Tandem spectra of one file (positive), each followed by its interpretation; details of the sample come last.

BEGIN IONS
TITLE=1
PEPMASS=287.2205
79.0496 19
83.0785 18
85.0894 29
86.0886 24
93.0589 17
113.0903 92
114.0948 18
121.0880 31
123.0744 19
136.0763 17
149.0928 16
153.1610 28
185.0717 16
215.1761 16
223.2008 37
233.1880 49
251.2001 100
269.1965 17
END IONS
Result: Ion formula probably C16H31O4+. Much of the strong signal is not assigned to this ion. Retention time: 233 s.

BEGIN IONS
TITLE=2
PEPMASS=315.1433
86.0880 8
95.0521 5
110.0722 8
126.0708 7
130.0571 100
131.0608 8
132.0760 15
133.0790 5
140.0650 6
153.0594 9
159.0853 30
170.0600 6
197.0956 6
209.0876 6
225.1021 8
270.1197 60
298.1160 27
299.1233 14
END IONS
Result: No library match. Formula candidates: C14H20N4NaO3+ (score 0.09, explains 78%). Losses from the precursor: NH3 to 298.1160, CH3NO to 270.1197. Retention time: 82 s.

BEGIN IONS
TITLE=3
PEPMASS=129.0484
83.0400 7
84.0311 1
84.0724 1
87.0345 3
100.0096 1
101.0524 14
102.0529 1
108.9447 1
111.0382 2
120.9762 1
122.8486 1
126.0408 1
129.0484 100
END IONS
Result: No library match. Formula: undetermined. Losses from the precursor: H2O to 111.0382, CO to 101.0524. Retention time: 48 s.

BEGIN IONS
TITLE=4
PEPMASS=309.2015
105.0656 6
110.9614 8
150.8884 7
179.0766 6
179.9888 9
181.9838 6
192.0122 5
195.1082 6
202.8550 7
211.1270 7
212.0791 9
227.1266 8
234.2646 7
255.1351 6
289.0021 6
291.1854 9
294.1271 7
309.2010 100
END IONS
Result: Ion formula probably C16H30NaO4+. Another ion of the same compound would help confirm this. Retention time: 233 s.

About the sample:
Organism listed for the study: Homo sapiens
Instrument: maXis
Preparation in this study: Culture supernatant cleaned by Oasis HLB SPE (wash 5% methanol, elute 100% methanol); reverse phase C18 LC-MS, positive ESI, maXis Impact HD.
Extract: SPE, 100% methanol elution
Method: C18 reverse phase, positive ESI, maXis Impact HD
Strain: Escherichia coli MS 119-7
Setting: aerobic
Medium: tryptic soy broth
Material: culture supernatant
Dataset: HMP cultures full set
Tags: bacteria, cultures, gut
Repository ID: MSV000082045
